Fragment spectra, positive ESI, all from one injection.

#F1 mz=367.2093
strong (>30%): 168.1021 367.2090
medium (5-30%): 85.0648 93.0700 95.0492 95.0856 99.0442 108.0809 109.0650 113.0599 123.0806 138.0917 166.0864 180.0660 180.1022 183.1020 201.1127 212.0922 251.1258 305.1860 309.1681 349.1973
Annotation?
Tentative composition C18H32NaO6+. Much of the strong signal is not assigned to this ion. RT 3.1 min.

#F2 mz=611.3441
strong (>30%): 166.0863 [C9H12NO2+] 180.1023 [C10H14NO2+] 345.1811 [C19H25N2O4+] 470.2646 [C26H36N3O5+]
medium (5-30%): 55.0547 [C4H7+] 70.0655 [C4H8N+] 83.0857 [C6H11+] 84.0810 [C5H10N+] 86.0965 [C5H12N+] 93.0702 [C7H9+] 98.0601 [C5H8NO+] 120.0810 [C8H10N+] 124.0759 [C7H10NO+] 126.0916 [C7H12NO+] 142.0866 [C7H12NO2+] 182.0816 [C9H12NO3+] 184.0738 305.1862 [C17H25N2O3+] 346.1843 471.2677 486.2598 [C26H36N3O6+] 611.3444 [C33H47N4O7+ (precursor)]
Best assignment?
Likely formula C33H46N4O7 ([M+H]+, ion C33H47N4O7+). (p = 0.84). RT 3.2 min.
Ranked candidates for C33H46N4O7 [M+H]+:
  CCC1C(C=C2NC(Cc3[nH]c(CC4NC(=O)C(C(C)O)=C4C)c(C)c3CCC(=O)O)=C(CCC(=O)O)C2C)NC(=O)C1C, p=9%
  CCC1C(CC2=NC(Cc3[nH]c(CC4NC(=O)C(CCO)=C4C)c(C)c3CCC(=O)O)C(CCC(=O)O)=C2C)NC(=O)C1C (in silico), p=7%
  CCC1=C(C)C(Cc2[nH]c(Cc3[nH]c(CC4NC(=O)C(C)C4CCO)c(C)c3CCC(=O)O)c(CCC(=O)O)c2C)NC1=O (in silico), p=4%
  other, p=80%

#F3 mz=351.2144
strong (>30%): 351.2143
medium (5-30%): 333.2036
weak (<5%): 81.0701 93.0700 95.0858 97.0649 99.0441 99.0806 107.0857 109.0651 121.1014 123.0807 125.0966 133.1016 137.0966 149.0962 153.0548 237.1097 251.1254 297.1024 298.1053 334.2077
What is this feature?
Mass differences fit H2O to 333.2036. Fragments with one fitting formula: 149.0962 C10H13O+, 137.0966 C9H13O+, 133.1016 C10H13+, 125.0966 C8H13O+, 123.0807 C8H11O+, 121.1014 C9H13+, 109.0651 C7H9O+, 107.0857 C8H11+, 99.0806 C6H11O+, 99.0441 C5H7O2+, 97.0649 C6H9O+, 95.0858 C7H11+, 93.0700 C7H9+, 81.0701 C6H9+. RT 3.2 min.

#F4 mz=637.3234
strong (>30%): 343.1654 [C19H23N2O4+] 344.1731 [C19H24N2O4+•]
medium (5-30%): 271.1440 [C16H19N2O2+] 345.1765
weak (<5%): 180.1024 285.1605 329.1500 469.2570 637.3250 [C34H45N4O8+ (precursor)]
Identity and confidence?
Likely formula C17H22N2O4 ([2M+H]+, ion C34H45N4O8+). Another ion of the same compound would help confirm this. (p = 0.76). RT 3.2 min.

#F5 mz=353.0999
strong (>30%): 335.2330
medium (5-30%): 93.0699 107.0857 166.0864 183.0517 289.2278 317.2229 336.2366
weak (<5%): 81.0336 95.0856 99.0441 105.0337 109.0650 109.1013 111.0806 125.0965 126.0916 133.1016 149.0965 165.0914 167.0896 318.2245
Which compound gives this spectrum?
Ion formula C18H18NaO6+; adduct and structure open. Another ion of the same compound would help confirm this. RT 3.2 min.

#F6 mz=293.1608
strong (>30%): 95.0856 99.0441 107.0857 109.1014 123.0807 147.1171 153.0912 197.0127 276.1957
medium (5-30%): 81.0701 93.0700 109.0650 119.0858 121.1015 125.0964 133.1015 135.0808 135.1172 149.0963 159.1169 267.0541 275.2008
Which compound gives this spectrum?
Fragments with one fitting formula: 159.1169 C12H15+, 149.0963 C10H13O+, 147.1171 C11H15+, 135.1172 C10H15+, 135.0808 C9H11O+, 133.1015 C10H13+, 125.0964 C8H13O+, 123.0807 C8H11O+, 121.1015 C9H13+, 119.0858 C9H11+, 109.1014 C8H13+, 109.0650 C7H9O+, 107.0857 C8H11+, 99.0441 C5H7O2+, 95.0856 C7H11+, 93.0700 C7H9+, 81.0701 C6H9+. RT 3.2 min.

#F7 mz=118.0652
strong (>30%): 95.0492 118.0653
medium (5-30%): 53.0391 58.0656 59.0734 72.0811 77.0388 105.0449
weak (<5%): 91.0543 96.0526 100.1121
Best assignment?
Ion formula C8H8N+; adduct and structure open. RT 3.2 min.

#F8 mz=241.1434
strong (>30%): 123.1170 [C9H15+] 196.1338
medium (5-30%): 57.0704 [C4H9+] 81.0700 [C6H9+] 83.0493 [C5H7O+] 93.0700 [C7H9+] 95.0856 [C7H11+] 99.0441 [C5H7O2+] 99.0805 [C6H11O+] 101.0599 [C5H9O2+] 121.1014 [C9H13+] 123.0806 [C8H11O+] 125.0964 [C8H13O+] 139.1122 [C9H15O+] 141.0913 [C8H13O2+] 163.1118 [C11H15O+] 165.1276 [C11H17O+] 168.1385 181.1225 [C11H17O2+] 223.1328 [C13H19O3+] 223.1694 241.1435 [C13H21O4+ (precursor)]
What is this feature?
Tentative composition C13H21O4+. (p = 0.87). RT 3.2 min.
Ranked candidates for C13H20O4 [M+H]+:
  bis(prop-2-enyl) heptanedioate, C=CCOC(=O)CCCCCC(=O)OCC=C, p=4%
  C#CCOC(=O)CCCCCCCCC(=O)O (in silico), p=3%
  9-acetyloxynona-2,7-dienyl acetate, CC(=O)OCC=CCCCC=CCOC(C)=O, p=3%
  other, p=90%

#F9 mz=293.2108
strong (>30%): 71.0494 [C4H7O+] 81.0700 [C6H9+] 93.0700 [C7H9+] 95.0856 [C7H11+] 99.0441 [C5H7O2+] 105.0700 [C8H9+] 107.0856 [C8H11+] 109.1014 [C8H13+] 119.0858 [C9H11+] 121.1014 [C9H13+] 123.0807 [C8H11O+] 125.0964 [C8H13O+] 127.1120 [C8H15O+] 133.1015 [C10H13+] 147.1171 [C11H15+] 149.1326 [C11H17+] 167.1432 [C11H19O+] 215.1280 241.1435 259.1541 275.2003 [C18H27O2+]
medium (5-30%): 149.0962 [C10H13O+]
Best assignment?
Ion formula C18H29O3+; adduct and structure open. (p = 0.98). RT 3.2 min.

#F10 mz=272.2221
strong (>30%): 127.0756 [C7H11O2+] 153.0912 209.1539 [C13H21O2+]
medium (5-30%): 81.0700 [C6H9+] 83.0493 [C5H7O+] 93.0701 [C7H9+] 95.0856 [C7H11+] 99.0441 [C5H7O2+] 109.1014 [C8H13+] 119.0857 [C9H11+] 121.1014 [C9H13+] 130.0655 133.1014 [C10H13+] 155.1066 [C9H15O2+] 169.0861 172.1332 [C9H18NO2+] 173.1322 [C13H17+] 183.1020 191.1433 [C13H19O+] 211.1330 233.0787 254.1747
Best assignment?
Tentative composition C15H30NO3+. (p = 0.85). RT 3.2 min.

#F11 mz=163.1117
strong (>30%): 55.0548 [C4H7+] 57.0704 [C4H9+] 89.0598 139.9825
medium (5-30%): 69.0338 [C4H5O+] 80.9452 81.0700 [C6H9+] 83.0857 [C6H11+] 85.0286 93.0700 [C7H9+] 95.0856 [C7H11+] 101.0961 105.0339 [C7H5O+] 105.0700 [C8H9+] 107.0703 107.0857 [C8H11+] 116.9664 119.0859 [C9H11+] 121.1014 [C9H13+] 123.0807 [C8H11O+] 147.0808 [C10H11O+] 163.1115 [C11H15O+ (precursor)]
Best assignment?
Tentative composition C11H15O+. A better scan would help confirm this. (p = 0.90). RT 3.3 min.

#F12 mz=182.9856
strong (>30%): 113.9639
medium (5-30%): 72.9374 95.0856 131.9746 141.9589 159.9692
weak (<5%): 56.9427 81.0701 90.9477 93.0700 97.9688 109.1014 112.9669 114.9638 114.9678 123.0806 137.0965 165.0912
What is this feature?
Reads as inorganic or metal-containing ion. (p = 0.80). RT 3.3 min.

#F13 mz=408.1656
strong (>30%): 313.1071 [C18H17O5+] 355.1177 [C20H19O6+]
medium (5-30%): 271.0966 [C16H15O4+] 281.0808 [C17H13O4+] 314.1104 356.1211 373.1284 [C20H21O7+]
weak (<5%): 357.1233 374.1317
Which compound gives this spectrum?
[M+NH4]+ of C20H22O8; best candidate, uncertain: COc1cc(CCC(=O)O)cc(-c2cc(CCC(=O)O)cc(OC)c2O)c1O. Class: Phenylpropanoic acids. (p = 0.64). RT 3.3 min.
Ranked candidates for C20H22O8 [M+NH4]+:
  COc1cc(CCC(=O)O)cc(-c2cc(CCC(=O)O)cc(OC)c2O)c1O, p=64%
  other, p=36%

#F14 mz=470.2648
strong (>30%): 345.1811 [C19H25N2O4+] 470.2653 [C26H36N3O5+ (precursor)]
medium (5-30%): 55.0548 [C4H7+] 83.0857 [C6H11+] 126.0917 [C7H12NO+] 166.0865 [C9H12NO2+] 180.1022 [C10H14NO2+] 201.1125 [C10H17O4+] 301.1546 [C17H21N2O3+] 346.1845
weak (<5%): 89.0598 99.0441 104.1072 109.1012 121.1014 124.0760 125.0964 127.0756 [C7H11O2+] 135.0806 145.1015 178.0866 [C10H12NO2+] 285.1596 [C17H21N2O2+]
What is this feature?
Tentative composition C26H36N3O5+. Possibly formed in the source. (p = 0.68). RT 3.3 min.

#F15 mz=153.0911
strong (>30%): 95.0492 [C6H7O+] 111.0806 [C7H11O+] 113.9639 153.0912 [C9H13O2+ (precursor)]
medium (5-30%): 67.0546 [C5H7+] 72.9374 79.0544 [C6H7+] 81.0700 [C6H9+] 90.9478 93.0699 [C7H9+] 95.0856 [C7H11+] 97.0650 [C6H9O+] 102.0220 107.0856 [C8H11+] 109.0648 [C7H9O+] 109.1014 [C8H13+] 111.0442 [C6H7O2+] 130.0171 131.9746 135.0809 [C9H11O+]
weak (<5%): 111.9685 137.0965
What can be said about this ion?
Likely formula C9H12O2 ([M+H]+, ion C9H13O2+). (p = 0.79). RT 3.3 min.

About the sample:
Sample origin: Homo sapiens
Acquired on: Q Exactive
Study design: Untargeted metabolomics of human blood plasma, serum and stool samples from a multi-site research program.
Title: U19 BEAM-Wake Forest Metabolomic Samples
